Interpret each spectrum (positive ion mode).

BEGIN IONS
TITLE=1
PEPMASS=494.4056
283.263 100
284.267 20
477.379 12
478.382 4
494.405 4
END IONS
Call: Ion formula C26H56NO7+; adduct and structure open. Some main peaks are unassigned, so the spectrum may be mixed. RT = 7.6 min

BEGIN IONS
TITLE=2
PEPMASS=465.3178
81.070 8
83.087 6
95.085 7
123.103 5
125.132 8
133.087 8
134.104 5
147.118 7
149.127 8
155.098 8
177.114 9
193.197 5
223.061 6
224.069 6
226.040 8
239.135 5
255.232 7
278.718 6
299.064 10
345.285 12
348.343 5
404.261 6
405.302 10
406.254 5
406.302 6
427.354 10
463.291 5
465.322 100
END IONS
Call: Best ion formula, uncertain: C27H45O6+. A better scan would help confirm this. RT = 7.7 min

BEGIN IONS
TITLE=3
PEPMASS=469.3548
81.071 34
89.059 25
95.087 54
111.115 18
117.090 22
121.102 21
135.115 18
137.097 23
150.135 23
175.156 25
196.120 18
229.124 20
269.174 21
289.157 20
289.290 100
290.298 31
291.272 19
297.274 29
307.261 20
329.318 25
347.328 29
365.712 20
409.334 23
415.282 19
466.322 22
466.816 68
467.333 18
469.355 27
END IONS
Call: Neutral losses: C2H4O2 to 409.334, C6H12O6 to 289.290. Small ions: 89.059 C4H9O2+. RT = 7.7 min

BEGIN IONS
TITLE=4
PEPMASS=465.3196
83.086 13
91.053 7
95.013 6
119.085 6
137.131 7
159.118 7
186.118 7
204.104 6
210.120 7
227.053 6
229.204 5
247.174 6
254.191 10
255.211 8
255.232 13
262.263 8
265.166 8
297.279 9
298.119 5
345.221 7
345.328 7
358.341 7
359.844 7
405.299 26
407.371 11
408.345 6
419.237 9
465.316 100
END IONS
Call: Neutral losses: C2H4O2 to 405.299. Small ions: 119.085 C9H11+, 95.013 C5H3O2+, 83.086 C6H11+. RT = 7.7 min

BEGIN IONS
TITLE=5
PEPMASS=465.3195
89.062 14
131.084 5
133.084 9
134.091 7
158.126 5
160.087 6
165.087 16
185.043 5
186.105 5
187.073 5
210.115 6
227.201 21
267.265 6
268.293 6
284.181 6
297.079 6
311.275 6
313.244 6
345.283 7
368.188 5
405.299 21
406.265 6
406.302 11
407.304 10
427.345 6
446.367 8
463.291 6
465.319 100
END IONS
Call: Best ion formula, uncertain: C27H45O6+. A better scan would help confirm this. RT = 7.7 min

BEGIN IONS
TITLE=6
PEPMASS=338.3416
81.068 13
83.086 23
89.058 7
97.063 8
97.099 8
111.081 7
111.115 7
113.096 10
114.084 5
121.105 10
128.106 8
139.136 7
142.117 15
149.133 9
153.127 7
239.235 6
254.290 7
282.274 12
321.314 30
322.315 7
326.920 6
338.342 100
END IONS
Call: Ion C22H44NO+, likely [M+H]+ of C22H43NO; structure open. Confidence 0.86. RT = 7.7 min.
Peaks: 83.086 = C6H11+; 111.081 = C7H11O+; 113.096 = C7H13O+; 128.106 = C7H14NO+; 149.133 = C11H17+ (C11H27NO lost); 153.127 = C10H17O+ (C12H27N lost); 239.235 = C16H31O+ (C6H13N lost); 321.314 = C22H41O+ (NH3 lost); 338.342 = C22H44NO+ (precursor)

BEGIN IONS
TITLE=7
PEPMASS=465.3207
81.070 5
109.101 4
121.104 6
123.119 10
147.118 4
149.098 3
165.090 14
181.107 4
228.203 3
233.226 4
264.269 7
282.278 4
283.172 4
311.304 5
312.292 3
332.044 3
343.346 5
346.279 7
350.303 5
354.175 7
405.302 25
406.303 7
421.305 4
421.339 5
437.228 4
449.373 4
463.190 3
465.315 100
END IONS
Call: Small ions: 109.101 C8H13+, 81.070 C6H9+. RT = 7.7 min

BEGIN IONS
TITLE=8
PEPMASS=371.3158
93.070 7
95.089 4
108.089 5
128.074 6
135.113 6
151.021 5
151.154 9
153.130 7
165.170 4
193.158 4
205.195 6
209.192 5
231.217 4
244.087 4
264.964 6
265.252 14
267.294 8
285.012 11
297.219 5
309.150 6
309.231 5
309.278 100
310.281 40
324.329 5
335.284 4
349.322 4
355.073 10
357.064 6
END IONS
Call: Best ion formula, uncertain: C22H43O4+. Confidence 0.88. RT = 7.8 min.
Peaks: 93.070 = C7H9+; 193.158 = C13H21O+ (C9H22O3 lost); 265.252 = C18H33O+ (C4H10O3 lost); 309.278 = C20H37O2+ (C2H6O2 lost)

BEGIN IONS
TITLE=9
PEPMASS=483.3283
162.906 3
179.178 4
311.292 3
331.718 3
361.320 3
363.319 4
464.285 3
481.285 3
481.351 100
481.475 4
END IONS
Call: Best ion formula, uncertain: C25H48NaO7+. This ion alone may not settle the call. Some main peaks are unassigned, so the spectrum may be mixed. RT = 7.8 min

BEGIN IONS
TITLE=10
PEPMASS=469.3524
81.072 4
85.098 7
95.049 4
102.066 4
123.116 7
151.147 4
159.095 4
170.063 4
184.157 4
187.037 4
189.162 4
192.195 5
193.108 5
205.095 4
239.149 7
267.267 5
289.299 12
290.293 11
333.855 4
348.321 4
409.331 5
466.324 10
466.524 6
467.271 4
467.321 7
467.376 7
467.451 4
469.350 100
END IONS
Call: Best ion formula, uncertain: C27H49O6+. A better scan would help confirm this. RT = 7.8 min

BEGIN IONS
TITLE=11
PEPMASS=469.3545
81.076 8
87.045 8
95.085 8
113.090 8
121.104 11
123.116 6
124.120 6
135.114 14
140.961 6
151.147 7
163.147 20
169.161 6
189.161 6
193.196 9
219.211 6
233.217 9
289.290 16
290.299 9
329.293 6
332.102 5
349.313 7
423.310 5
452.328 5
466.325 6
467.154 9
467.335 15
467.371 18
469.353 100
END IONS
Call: Best ion formula, uncertain: C27H49O6+. A better scan would help confirm this. RT = 7.8 min

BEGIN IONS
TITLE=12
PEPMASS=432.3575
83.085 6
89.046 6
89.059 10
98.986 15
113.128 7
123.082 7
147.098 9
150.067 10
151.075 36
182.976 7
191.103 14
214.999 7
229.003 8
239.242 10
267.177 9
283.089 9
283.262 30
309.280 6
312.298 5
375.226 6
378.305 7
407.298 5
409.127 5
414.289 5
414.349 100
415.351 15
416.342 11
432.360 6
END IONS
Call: Best ion formula, uncertain: C26H46N3O2+. A better scan would help confirm this. Confidence 0.76. RT = 7.8 min.
Peaks: 83.085 = C6H11+; 150.067 = C7H8N3O+; 151.075 = C9H11O2+; 283.262 = C18H35O2+ (C8H11N3 lost); 414.349 = C26H44N3O+ (H2O lost); 432.360 = C26H46N3O2+ (precursor)

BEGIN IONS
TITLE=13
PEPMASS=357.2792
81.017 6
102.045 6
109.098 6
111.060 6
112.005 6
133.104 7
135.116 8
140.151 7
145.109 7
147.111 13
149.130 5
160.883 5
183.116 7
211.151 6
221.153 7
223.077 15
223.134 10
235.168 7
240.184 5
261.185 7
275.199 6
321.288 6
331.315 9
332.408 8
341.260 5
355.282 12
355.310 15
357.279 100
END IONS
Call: Ion formula C24H37O2+; adduct and structure open. A better scan would help confirm this. RT = 7.8 min

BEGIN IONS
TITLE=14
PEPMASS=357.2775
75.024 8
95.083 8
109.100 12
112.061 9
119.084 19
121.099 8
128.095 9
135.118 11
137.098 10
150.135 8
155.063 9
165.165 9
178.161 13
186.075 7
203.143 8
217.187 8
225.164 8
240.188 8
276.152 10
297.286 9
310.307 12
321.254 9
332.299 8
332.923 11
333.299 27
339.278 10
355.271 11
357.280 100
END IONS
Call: Best ion formula, uncertain: C24H37O2+. A better scan would help confirm this. RT = 7.9 min

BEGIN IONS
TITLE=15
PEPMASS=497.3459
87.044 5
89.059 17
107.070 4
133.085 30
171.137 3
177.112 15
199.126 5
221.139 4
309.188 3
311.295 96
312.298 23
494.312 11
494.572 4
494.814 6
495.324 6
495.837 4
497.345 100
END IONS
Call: Best ion formula, uncertain: C26H50NaO7+. Confidence 0.57. RT = 7.9 min.
Peaks: 87.044 = C4H7O2+; 311.295 = C20H39O2+ (C6H11NaO5 lost); 497.345 = C26H50NaO7+ (precursor)

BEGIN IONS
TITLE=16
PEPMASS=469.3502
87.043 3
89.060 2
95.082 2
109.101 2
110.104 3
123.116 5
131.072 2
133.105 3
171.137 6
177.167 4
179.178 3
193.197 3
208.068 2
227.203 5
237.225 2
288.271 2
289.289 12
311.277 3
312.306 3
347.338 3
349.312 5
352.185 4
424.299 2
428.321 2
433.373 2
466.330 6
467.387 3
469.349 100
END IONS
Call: Neutral losses: HCl to 433.373. Small ions: 123.116 C9H15+, 109.101 C8H13+, 89.060 C4H9O2+, 87.043 C4H7O2+. RT = 7.9 min

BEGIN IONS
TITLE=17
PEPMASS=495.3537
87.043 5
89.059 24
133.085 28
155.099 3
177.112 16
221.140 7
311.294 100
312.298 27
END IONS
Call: Best ion formula, uncertain: C24H52N2O6P+. A better scan would help confirm this. Confidence 0.74. RT = 7.9 min.
Peaks: 87.043 = C4H7O2+; 311.294 = C20H39O2+ (C4H13N2O4P lost)

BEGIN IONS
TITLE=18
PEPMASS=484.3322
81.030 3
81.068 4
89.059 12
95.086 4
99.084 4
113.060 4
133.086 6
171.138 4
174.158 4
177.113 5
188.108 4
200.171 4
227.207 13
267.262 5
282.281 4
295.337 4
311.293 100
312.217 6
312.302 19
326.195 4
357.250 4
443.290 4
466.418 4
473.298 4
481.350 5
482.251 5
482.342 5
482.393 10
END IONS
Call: Small ions: 89.059 C4H9O2+. RT = 7.9 min

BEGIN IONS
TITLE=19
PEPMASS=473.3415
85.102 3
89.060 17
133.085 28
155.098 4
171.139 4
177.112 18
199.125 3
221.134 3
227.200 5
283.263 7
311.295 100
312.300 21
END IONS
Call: Tentatively Phylloquinone, CC(=CCC1=C(C)C(=O)c2ccccc2C1=O)CCCC(C)CCCC(C)CCCC(C)C or a related isomer (C31H46O2, [M+Na]+). A better scan would help confirm this. Confidence 0.51. RT = 7.9 min.
Candidates for C31H46O2 [M+Na]+, with the chance of each: Phylloquinone, CC(=CCC1=C(C)C(=O)c2ccccc2C1=O)CCCC(C)CCCC(C)CCCC(C)C: 51%; none of these: 49%
Peaks: 227.200 = C14H27O2+; 283.263 = C18H35O2+ (C13H11Na lost); 311.295 = C20H39O2+ (C11H7Na lost)

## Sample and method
Organism or sample type: Homo sapiens
Acquired on: maXis impact HD
This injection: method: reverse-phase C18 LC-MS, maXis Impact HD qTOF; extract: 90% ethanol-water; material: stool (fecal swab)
Title: American Gut Phase 1 - Metabolomics
